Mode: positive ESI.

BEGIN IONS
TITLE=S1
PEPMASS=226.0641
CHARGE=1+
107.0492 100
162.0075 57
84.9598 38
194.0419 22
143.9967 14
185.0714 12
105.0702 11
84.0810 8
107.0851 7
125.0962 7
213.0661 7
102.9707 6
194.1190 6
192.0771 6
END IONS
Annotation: By mass alone: 125.0962 C8H13O+, 107.0851 C8H11+, 107.0492 C7H7O+, 105.0702 C8H9+, 84.0810 C5H10N+. No confident formula. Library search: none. Eluted at 3.2 min.

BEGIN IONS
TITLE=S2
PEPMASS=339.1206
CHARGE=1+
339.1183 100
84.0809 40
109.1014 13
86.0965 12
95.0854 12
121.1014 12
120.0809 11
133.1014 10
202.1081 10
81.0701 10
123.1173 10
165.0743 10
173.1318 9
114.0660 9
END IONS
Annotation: By mass alone: 133.1014 C10H13+, 123.1173 C9H15+, 121.1014 C9H13+, 120.0809 C8H10N+, 114.0660 C4H8N3O+, 109.1014 C8H13+, 95.0854 C7H11+, 86.0965 C5H12N+, 84.0809 C5H10N+, 81.0701 C6H9+. Often a marker: 120.0809 (phenylalanine immonium), 86.0965 (leucine or isoleucine immonium), 84.0809 (lysine or pipecolate immonium); isomers are possible. No confident formula. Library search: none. Eluted at 3.2 min.

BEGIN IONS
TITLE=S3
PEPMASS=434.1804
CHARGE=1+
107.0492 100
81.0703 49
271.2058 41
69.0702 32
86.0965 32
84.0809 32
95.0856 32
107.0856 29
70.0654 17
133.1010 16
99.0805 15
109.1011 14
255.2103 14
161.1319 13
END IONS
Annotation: Ranked ion formulas (unconfirmed): C22H28NO8+, score 0.76. If C22H28NO8+: main product ions: 271.2058 C19H27O+, 255.2103 C19H27+, 161.1319 C12H17+, 133.1010 C10H13+, 109.1011 C8H13+, 107.0856 C8H11+, 107.0492 C7H7O+, 99.0805 C6H11O+, 95.0856 C7H11+, 81.0703 C6H9+, 69.0702 C5H9+. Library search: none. Eluted at 3.5 min.
